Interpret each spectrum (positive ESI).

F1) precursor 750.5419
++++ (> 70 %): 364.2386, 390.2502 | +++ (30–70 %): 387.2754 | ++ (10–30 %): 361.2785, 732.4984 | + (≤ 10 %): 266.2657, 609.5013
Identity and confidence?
Ion formula probably C43H77NO7P+. This scan alone may not settle the call. Elutes at 20.3 min.

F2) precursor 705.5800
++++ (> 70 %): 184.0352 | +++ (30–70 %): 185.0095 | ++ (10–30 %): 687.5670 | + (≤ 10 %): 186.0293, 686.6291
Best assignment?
Ion formula probably C40H82O7P+. This scan alone may not settle the call. Elutes at 18.5 min.

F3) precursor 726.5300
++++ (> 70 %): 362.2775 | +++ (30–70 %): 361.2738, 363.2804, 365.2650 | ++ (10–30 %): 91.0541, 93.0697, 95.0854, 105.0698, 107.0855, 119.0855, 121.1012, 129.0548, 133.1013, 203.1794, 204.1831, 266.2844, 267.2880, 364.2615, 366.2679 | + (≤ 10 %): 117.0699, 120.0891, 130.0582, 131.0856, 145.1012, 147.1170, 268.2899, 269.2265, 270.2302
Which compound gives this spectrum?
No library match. Formula: undetermined. Low-mass fragments fit 147.1170 C11H15+, 145.1012 C11H13+, 133.1013 C10H13+, 131.0856 C10H11+, 129.0548 C6H9O3+, 121.1012 C9H13+, 119.0855 C9H11+, 117.0699 C9H9+, 107.0855 C8H11+, 105.0698 C8H9+, 95.0854 C7H11+, 93.0697 C7H9+, 91.0541 C7H7+. Elutes at 20.2 min.

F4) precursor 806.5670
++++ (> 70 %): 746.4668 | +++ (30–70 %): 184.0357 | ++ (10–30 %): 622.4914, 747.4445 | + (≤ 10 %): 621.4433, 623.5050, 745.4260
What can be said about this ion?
Ion formula probably C46H81NO8P+. This scan alone may not settle the call. Much of the strong signal is not assigned to this ion. Elutes at 17.7 min.

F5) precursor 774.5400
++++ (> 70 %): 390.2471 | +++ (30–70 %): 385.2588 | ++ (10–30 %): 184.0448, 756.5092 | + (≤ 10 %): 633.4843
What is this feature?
Ion formula probably C45H77NO7P+. This scan alone may not settle the call. Elutes at 19.9 min.
Annotated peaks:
- 756.5092 C45H73O7P+•

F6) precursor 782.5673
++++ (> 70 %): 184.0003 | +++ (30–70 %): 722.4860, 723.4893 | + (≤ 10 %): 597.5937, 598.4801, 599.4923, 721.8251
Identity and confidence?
Tentatively the lipid PC O-34:2;O (C42H82NO8P, [M+Na]+). Elutes at 19.1 min.

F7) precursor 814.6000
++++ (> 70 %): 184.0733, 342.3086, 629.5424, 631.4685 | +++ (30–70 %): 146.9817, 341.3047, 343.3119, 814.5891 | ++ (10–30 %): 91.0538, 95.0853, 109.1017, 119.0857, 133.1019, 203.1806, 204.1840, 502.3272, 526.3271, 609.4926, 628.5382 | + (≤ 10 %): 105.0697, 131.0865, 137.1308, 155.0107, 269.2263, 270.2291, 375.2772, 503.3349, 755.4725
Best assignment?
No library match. Formula: undetermined. Low-mass fragments fit 133.1019 C10H13+, 119.0857 C9H11+, 109.1017 C8H13+, 105.0697 C8H9+, 95.0853 C7H11+, 91.0538 C7H7+. Often a marker: 91.0538 (benzyl or tropylium); isomers are possible. Elutes at 17.3 min.

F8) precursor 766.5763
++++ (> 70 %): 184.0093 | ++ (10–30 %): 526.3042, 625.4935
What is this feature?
Ion formula probably C44H81NO7P+. This scan alone may not settle the call. Much of the strong signal is not assigned to this ion. Elutes at 19.6 min.

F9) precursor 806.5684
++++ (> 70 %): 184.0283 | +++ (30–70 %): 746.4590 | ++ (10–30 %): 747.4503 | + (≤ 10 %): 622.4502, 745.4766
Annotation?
Ion formula probably C46H81NO8P+. Class: Glycerophospholipids. Elutes at 18.0 min.
Annotated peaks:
- 184.0283 C8H9O3P+•

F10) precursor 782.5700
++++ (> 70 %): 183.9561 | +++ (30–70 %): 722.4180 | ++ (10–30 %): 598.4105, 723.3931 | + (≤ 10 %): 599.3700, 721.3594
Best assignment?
Ion formula probably C44H81NO8P+. This scan alone may not settle the call. Much of the strong signal is not assigned to this ion. Elutes at 19.2 min.

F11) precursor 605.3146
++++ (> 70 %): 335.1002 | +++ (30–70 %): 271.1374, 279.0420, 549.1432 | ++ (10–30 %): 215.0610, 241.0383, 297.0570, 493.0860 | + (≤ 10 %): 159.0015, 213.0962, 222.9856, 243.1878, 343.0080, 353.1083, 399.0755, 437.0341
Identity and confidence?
The ion is C33H51O6P2+. This scan alone may not settle the call. Much of the strong signal is not assigned to this ion. Elutes at 20.1 min.

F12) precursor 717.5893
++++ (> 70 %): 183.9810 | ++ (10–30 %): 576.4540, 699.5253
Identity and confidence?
Ion formula probably C40H82N2O6P+. This scan alone may not settle the call. Elutes at 19.4 min.

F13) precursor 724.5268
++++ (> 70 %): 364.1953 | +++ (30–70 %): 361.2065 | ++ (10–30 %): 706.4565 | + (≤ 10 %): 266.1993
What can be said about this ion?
Tentatively the lipid PE 36:3 (C41H76NO8P, [M+H-H2O]+). Elutes at 20.3 min.

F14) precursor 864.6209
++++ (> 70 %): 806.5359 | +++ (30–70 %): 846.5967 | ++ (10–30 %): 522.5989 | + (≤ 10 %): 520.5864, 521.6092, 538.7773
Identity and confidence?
Ion formula probably C46H88NO13+. The selected precursor is its M+2 isotope peak. Elutes at 18.4 min.

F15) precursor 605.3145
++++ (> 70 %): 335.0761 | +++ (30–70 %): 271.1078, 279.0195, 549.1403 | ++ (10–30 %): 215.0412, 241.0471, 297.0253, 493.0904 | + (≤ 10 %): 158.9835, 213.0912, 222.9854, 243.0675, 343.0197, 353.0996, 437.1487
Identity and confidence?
The ion is C33H51O6P2+. This scan alone may not settle the call. Much of the strong signal is not assigned to this ion. Elutes at 20.2 min.

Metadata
Species: Homo sapiens
Acquired on: LTQ Velos ETD
Method: LC-MS/MS lipidomics, positive mode
Material: blood plasma
Clinical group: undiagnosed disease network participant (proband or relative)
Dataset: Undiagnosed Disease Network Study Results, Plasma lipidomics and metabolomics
